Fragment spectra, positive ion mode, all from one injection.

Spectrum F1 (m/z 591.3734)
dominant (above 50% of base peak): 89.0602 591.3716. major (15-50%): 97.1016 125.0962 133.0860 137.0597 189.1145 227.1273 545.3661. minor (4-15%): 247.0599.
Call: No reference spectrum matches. Formula candidates: C31H51N4O7+ (score 0.28, explains 92%). Small ions: 97.1016 C7H13+, 89.0602 C4H9O2+. Commonly read as 89.0602 (polyethylene glycol unit), though other structures fit. Eluted at 4.9 min.

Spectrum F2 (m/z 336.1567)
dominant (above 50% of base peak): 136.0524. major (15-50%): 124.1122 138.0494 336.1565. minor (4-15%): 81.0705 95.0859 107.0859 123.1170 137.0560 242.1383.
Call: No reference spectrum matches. Formula candidates: C14H27NO6P+ (score 0.32, explains 81%). Small ions: 124.1122 C8H14N+, 123.1170 C9H15+, 95.0859 C7H11+, 81.0705 C6H9+. Eluted at 4.8 min.

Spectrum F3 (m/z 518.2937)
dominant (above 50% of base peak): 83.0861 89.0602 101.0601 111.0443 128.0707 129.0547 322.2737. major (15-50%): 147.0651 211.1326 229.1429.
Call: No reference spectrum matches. Formula candidates: C25H44NO10+ (score 0.34, explains 100%). Small ions: 111.0443 C6H7O2+, 101.0601 C5H9O2+, 89.0602 C4H9O2+, 83.0861 C6H11+. Commonly read as 89.0602 (polyethylene glycol unit), though other structures fit. Eluted at 4.8 min.

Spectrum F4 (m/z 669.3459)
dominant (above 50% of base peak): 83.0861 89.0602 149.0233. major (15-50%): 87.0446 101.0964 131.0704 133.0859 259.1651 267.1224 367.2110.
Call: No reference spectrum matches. Formula: undetermined. Small ions: 101.0964 C6H13O+, 89.0602 C4H9O2+, 87.0446 C4H7O2+, 83.0861 C6H11+. Commonly read as 89.0602 (polyethylene glycol unit), though other structures fit. Eluted at 4.8 min.

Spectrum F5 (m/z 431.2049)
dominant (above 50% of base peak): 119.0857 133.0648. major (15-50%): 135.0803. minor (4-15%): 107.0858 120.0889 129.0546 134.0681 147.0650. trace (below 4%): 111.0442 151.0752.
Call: Best ion formula, uncertain: C24H31O7+. Eluted at 4.9 min.
Peak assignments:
- 107.0858 = C8H11+
- 119.0857 = C9H11+
- 129.0546 = C6H9O3+
- 133.0648 = C9H9O+
- 135.0803 = C9H11O+
- 147.0650 = C6H11O4+

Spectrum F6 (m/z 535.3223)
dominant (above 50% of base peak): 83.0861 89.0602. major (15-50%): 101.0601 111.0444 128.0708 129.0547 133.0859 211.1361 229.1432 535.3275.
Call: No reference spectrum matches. Formula candidates: C25H47N2O10+ (score 0.28, explains 92%). Small ions: 111.0444 C6H7O2+, 101.0601 C5H9O2+, 89.0602 C4H9O2+, 83.0861 C6H11+. Commonly read as 89.0602 (polyethylene glycol unit), though other structures fit. Eluted at 4.8 min.

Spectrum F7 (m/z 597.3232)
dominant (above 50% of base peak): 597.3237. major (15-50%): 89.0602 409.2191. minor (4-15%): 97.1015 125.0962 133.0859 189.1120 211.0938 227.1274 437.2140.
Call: Best ion formula, uncertain: C29H50NaO11+. Eluted at 4.8 min.
Peak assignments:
- 89.0602 = C4H9O2+
- 97.1015 = C7H13+
- 125.0962 = C8H13O+
- 189.1120 = C9H17O4+
- 211.0938 = C9H16NaO4+
- 227.1274 = C12H19O4+
- 409.2191 = C20H34NaO7+
- 437.2140 = C21H34NaO8+
- 597.3237 = precursor

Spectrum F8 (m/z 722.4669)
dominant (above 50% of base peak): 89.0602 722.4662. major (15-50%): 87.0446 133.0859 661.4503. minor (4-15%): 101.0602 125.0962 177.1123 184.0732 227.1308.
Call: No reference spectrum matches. Formula candidates: C36H68NO13+ (score 0.31, explains 89%). Small ions: 101.0602 C5H9O2+, 89.0602 C4H9O2+, 87.0446 C4H7O2+. Commonly read as 89.0602 (polyethylene glycol unit), though other structures fit. Eluted at 4.8 min.

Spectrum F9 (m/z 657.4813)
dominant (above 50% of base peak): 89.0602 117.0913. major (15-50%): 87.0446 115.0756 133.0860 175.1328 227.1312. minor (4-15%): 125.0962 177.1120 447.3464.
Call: [M+H]+ of C33H68O12, probably PPG (11), CC(O)COC(C)COC(C)COC(C)COC(C)COC(C)COC(C)COC(C)COC(C)COC(C)COC(C)CO. This scan alone may not settle the call. Eluted at 4.8 min.
Ranked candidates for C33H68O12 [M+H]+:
- PPG (11), CC(O)COC(C)COC(C)COC(C)COC(C)COC(C)COC(C)COC(C)COC(C)COC(C)COC(C)CO (71%)
- other (29%)
Peak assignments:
- 87.0446 = C4H7O2+
- 89.0602 = C4H9O2+ (piece *COC(C)CO)
- 115.0756 = C6H11O2+
- 117.0913 = C6H13O2+
- 125.0962 = C8H13O+
- 175.1328 = C9H19O3+
- 177.1120 = C8H17O4+

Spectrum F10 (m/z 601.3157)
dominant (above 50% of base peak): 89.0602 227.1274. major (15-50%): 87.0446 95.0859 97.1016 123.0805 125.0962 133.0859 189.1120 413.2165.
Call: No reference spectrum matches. Formula: undetermined. Small ions: 97.1016 C7H13+, 95.0859 C7H11+, 89.0602 C4H9O2+, 87.0446 C4H7O2+. Commonly read as 89.0602 (polyethylene glycol unit), though other structures fit. Eluted at 4.8 min.

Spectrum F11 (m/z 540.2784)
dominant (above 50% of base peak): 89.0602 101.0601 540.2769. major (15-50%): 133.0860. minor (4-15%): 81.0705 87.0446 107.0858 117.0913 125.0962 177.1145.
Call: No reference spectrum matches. Formula candidates: C27H42NO10+ (score 0.27, explains 85%). Small ions: 107.0858 C8H11+, 101.0601 C5H9O2+, 89.0602 C4H9O2+, 87.0446 C4H7O2+, 81.0705 C6H9+. Commonly read as 89.0602 (polyethylene glycol unit), though other structures fit. Eluted at 4.8 min.

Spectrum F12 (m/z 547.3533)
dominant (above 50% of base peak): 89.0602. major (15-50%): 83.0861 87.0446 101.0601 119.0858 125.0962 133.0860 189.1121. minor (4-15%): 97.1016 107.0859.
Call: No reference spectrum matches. Formula: undetermined. Small ions: 119.0858 C9H11+, 107.0859 C8H11+, 101.0601 C5H9O2+, 97.1016 C7H13+, 89.0602 C4H9O2+, 87.0446 C4H7O2+, 83.0861 C6H11+. Commonly read as 89.0602 (polyethylene glycol unit), though other structures fit. Eluted at 4.9 min.

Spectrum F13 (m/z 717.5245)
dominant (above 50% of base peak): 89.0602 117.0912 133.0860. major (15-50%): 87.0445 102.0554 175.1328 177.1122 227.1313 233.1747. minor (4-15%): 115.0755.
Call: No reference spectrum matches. Formula: undetermined. Small ions: 102.0554 C4H8NO2+, 89.0602 C4H9O2+, 87.0445 C4H7O2+. Commonly read as 89.0602 (polyethylene glycol unit), though other structures fit. Eluted at 4.8 min.

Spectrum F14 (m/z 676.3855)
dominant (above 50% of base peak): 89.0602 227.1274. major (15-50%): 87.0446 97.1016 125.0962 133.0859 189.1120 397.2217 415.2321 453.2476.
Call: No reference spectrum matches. Formula candidates: C40H54NO8+ (score 0.15, explains 96%). Small ions: 97.1016 C7H13+, 89.0602 C4H9O2+, 87.0446 C4H7O2+. Commonly read as 89.0602 (polyethylene glycol unit), though other structures fit. Eluted at 4.9 min.

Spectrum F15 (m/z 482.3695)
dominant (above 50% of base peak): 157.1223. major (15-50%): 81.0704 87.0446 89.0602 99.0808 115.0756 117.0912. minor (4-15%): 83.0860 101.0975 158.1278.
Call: C24H52NO8+; most likely C24H48O8 as [M+NH4]+. No structure assigned. This scan alone may not settle the call. Eluted at 4.9 min.
Peak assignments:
- 81.0704 = C6H9+
- 83.0860 = C6H11+
- 87.0446 = C4H7O2+
- 89.0602 = C4H9O2+
- 99.0808 = C6H11O+
- 115.0756 = C6H11O2+
- 117.0912 = C6H13O2+
- 157.1223 = C9H17O2+

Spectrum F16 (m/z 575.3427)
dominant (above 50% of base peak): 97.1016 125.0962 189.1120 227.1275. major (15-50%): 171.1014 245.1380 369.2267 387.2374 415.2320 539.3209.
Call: Best ion formula, uncertain: C29H51O11+. Eluted at 4.8 min.
Peak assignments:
- 97.1016 = C7H13+
- 125.0962 = C8H13O+
- 171.1014 = C9H15O3+
- 189.1120 = C9H17O4+
- 227.1275 = C12H19O4+
- 245.1380 = C12H21O5+
- 369.2267 = C20H33O6+
- 387.2374 = C20H35O7+
- 415.2320 = C21H35O8+
- 539.3209 = C29H47O9+ (2 H2O lost)

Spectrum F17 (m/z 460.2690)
dominant (above 50% of base peak): 119.0857. major (15-50%): 135.0804. minor (4-15%): 107.0858 120.0890 415.2105. trace (below 4%): 111.0443 129.0547 136.0837 147.0650 281.1380.
Call: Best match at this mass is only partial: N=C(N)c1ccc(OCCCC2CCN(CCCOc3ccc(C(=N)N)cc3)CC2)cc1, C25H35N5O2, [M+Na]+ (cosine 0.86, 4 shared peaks). Formula: undetermined. Small ions: 119.0857 C9H11+, 107.0858 C8H11+. Eluted at 4.9 min.

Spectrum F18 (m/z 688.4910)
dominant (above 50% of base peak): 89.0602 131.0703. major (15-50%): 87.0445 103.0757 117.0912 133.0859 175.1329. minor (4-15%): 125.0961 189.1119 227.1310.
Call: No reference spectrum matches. Formula candidates: C37H71NO8P+ (score 0.77, explains 94%). If right, neutral C37H70NO8P, [M+H]+. If C37H71NO8P+: assigned ions: 189.1119 C9H17O4+, 175.1329 C9H19O3+, 131.0703 C6H11O3+, 125.0961 C8H13O+, 117.0912 C6H13O2+, 103.0757 C5H11O2+, 87.0445 C4H7O2+. Eluted at 4.8 min.

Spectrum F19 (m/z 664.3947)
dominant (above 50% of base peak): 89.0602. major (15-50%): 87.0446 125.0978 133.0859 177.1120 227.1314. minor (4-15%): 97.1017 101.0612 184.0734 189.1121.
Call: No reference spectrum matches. Formula: undetermined. Small ions: 97.1017 C7H13+, 89.0602 C4H9O2+, 87.0446 C4H7O2+. Commonly read as 89.0602 (polyethylene glycol unit), though other structures fit. Eluted at 4.8 min.

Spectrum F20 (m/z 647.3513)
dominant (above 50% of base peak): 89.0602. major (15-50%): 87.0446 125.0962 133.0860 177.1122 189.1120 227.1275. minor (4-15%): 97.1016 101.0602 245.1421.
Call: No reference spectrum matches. Formula: undetermined. Small ions: 101.0602 C5H9O2+, 97.1016 C7H13+, 89.0602 C4H9O2+, 87.0446 C4H7O2+. Commonly read as 89.0602 (polyethylene glycol unit), though other structures fit. Eluted at 4.8 min.

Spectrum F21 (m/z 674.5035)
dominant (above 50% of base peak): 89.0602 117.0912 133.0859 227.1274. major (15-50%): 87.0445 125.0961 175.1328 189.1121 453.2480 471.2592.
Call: [M+NH4]+ of C33H68O12; best candidate, uncertain: PPG (11), CC(O)COC(C)COC(C)COC(C)COC(C)COC(C)COC(C)COC(C)COC(C)COC(C)COC(C)CO. Class: Organooxygen compounds. This scan alone may not settle the call. Eluted at 4.9 min.
Ranked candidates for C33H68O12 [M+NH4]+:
- PPG (11), CC(O)COC(C)COC(C)COC(C)COC(C)COC(C)COC(C)COC(C)COC(C)COC(C)COC(C)CO (63%)
- other (37%)
Peak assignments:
- 87.0445 = C4H7O2+
- 89.0602 = C4H9O2+
- 117.0912 = C6H13O2+
- 125.0961 = C8H13O+
- 175.1328 = C9H19O3+
- 189.1121 = C9H17O4+
- 227.1274 = C12H19O4+

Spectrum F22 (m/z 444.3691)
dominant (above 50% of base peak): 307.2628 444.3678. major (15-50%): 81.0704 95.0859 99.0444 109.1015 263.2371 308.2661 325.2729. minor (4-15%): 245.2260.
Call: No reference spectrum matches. Formula candidates: C25H50NO5+ (score 0.24, explains 71%). Small ions: 109.1015 C8H13+, 99.0444 C5H7O2+, 95.0859 C7H11+, 81.0704 C6H9+. Eluted at 4.8 min.

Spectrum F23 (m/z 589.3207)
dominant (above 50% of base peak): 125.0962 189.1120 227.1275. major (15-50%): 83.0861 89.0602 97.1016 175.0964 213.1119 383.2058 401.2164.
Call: Best ion formula, uncertain: C29H49O12+. Eluted at 4.8 min.
Peak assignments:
- 83.0861 = C6H11+
- 89.0602 = C4H9O2+
- 97.1016 = C7H13+
- 125.0962 = C8H13O+
- 175.0964 = C8H15O4+
- 189.1120 = C9H17O4+
- 213.1119 = C11H17O4+
- 227.1275 = C12H19O4+
- 383.2058 = C20H31O7+
- 401.2164 = C20H33O8+

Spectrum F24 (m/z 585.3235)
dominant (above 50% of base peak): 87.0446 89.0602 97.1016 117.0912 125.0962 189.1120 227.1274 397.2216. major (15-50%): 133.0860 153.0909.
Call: Best ion formula, uncertain: C30H49O11+. This ion alone may not settle the call. Eluted at 4.9 min.
Peak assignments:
- 87.0446 = C4H7O2+
- 89.0602 = C4H9O2+
- 97.1016 = C7H13+
- 117.0912 = C6H13O2+
- 125.0962 = C8H13O+
- 153.0909 = C9H13O2+
- 189.1120 = C9H17O4+
- 227.1274 = C12H19O4+
- 397.2216 = C21H33O7+

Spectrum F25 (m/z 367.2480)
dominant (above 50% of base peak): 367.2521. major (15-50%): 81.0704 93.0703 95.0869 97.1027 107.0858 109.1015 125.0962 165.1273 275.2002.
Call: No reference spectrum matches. Formula: undetermined. Small ions: 109.1015 C8H13+, 107.0858 C8H11+, 93.0703 C7H9+, 81.0704 C6H9+. Eluted at 4.9 min.

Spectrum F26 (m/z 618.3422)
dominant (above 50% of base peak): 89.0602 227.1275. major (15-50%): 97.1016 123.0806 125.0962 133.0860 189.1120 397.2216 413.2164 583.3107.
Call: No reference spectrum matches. Formula: undetermined. Small ions: 97.1016 C7H13+, 89.0602 C4H9O2+. Commonly read as 89.0602 (polyethylene glycol unit), though other structures fit. Eluted at 4.8 min.

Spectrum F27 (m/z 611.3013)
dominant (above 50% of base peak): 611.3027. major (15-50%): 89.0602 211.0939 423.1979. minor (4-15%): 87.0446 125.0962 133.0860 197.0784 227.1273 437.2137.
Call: Best ion formula, uncertain: C29H48NaO12+. Eluted at 4.8 min.
Peak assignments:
- 87.0446 = C4H7O2+
- 89.0602 = C4H9O2+
- 125.0962 = C8H13O+
- 197.0784 = C8H14NaO4+
- 211.0939 = C9H16NaO4+
- 227.1273 = C12H19O4+
- 423.1979 = C20H32NaO8+
- 437.2137 = C21H34NaO8+
- 611.3027 = precursor

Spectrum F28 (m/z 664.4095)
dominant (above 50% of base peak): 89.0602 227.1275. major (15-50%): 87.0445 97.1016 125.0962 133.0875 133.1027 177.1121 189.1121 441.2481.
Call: Best ion formula, uncertain: C29H62NO15+. This scan alone may not settle the call. Eluted at 4.7 min.
Ranked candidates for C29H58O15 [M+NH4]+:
- CCOC(=O)CCOCCOCCOCCOCCOCCOCCOCCOCCOCCOCCOCCOCCO (30%)
- OCCOCCOCCOCCOCCOCCOCCOCCOCCOCCOCCOCCOCCOCC1CO1 (4%)
- other (66%)
Peak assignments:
- 87.0445 = C4H7O2+
- 89.0602 = C4H9O2+
- 97.1016 = C7H13+
- 125.0962 = C8H13O+
- 177.1121 = C8H17O4+
- 189.1121 = C9H17O4+
- 227.1275 = C12H19O4+

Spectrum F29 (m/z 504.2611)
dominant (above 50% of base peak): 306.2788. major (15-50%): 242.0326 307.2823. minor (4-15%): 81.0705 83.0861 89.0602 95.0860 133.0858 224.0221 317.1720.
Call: Best ion formula, uncertain: C24H42NO8S+. Eluted at 4.8 min.
Ranked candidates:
- CCCCCCCCCCCCCC=CC=CC(=O)NCCOC(=O)CC(C(=O)O)S(=O)(=O)O as [M+H]+ (20%)
- CCCCCCC(O)CC=CCCCCCCCC(=O)NCCOC(=O)C(CC(=O)O)S(=O)(=O)O as [M+H-H2O]+ (3%)
- other (77%)
Peak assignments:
- 81.0705 = C6H9+
- 83.0861 = C6H11+
- 89.0602 = C4H9O2+
- 95.0860 = C7H11+
- 224.0221 = C6H10NO6S+
- 242.0326 = C6H12NO7S+
- 306.2788 = C20H36NO+

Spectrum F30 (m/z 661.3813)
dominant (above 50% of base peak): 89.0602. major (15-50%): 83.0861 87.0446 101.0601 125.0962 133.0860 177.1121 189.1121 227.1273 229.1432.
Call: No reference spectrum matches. Formula: undetermined. Small ions: 101.0601 C5H9O2+, 89.0602 C4H9O2+, 87.0446 C4H7O2+, 83.0861 C6H11+. Commonly read as 89.0602 (polyethylene glycol unit), though other structures fit. Eluted at 4.9 min.

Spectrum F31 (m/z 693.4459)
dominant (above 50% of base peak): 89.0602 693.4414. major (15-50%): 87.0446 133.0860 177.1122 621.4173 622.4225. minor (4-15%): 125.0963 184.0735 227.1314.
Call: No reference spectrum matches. Formula: undetermined. Small ions: 89.0602 C4H9O2+, 87.0446 C4H7O2+. Commonly read as 89.0602 (polyethylene glycol unit), though other structures fit. Eluted at 4.8 min.

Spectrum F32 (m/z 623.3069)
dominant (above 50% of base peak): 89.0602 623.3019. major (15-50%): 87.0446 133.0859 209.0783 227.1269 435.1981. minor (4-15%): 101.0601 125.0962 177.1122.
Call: C30H48NaO12+; most likely C30H48O12 as [M+Na]+. No structure assigned. This ion alone may not settle the call. Eluted at 4.8 min.
Peak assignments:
- 87.0446 = C4H7O2+
- 89.0602 = C4H9O2+
- 101.0601 = C5H9O2+
- 125.0962 = C8H13O+
- 177.1122 = C8H17O4+
- 209.0783 = C9H14NaO4+
- 435.1981 = C21H32NaO8+
- 623.3019 = precursor

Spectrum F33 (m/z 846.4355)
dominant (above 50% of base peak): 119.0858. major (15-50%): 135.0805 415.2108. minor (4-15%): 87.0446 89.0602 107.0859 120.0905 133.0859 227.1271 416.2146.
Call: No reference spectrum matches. Formula: undetermined. Small ions: 119.0858 C9H11+, 107.0859 C8H11+, 89.0602 C4H9O2+, 87.0446 C4H7O2+. Eluted at 4.9 min.

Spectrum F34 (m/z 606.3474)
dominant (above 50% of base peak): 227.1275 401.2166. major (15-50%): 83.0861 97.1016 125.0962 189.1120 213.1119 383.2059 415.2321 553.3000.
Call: Best ion formula, uncertain: C29H52NO12+. Eluted at 4.8 min.
Peak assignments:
- 83.0861 = C6H11+
- 97.1016 = C7H13+
- 125.0962 = C8H13O+
- 189.1120 = C9H17O4+
- 213.1119 = C11H17O4+
- 227.1275 = C12H19O4+
- 383.2059 = C20H31O7+
- 401.2166 = C20H33O8+
- 415.2321 = C21H35O8+
- 553.3000 = C29H45O10+ (2 H2O + NH3 lost)

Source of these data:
Source given for the study: environmental samples
Instrument: Q Exactive
Preparation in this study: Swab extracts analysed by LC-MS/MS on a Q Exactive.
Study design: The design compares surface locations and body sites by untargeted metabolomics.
Area: driver
Material: car surface swab
Dataset: MS Human habitat Group 3
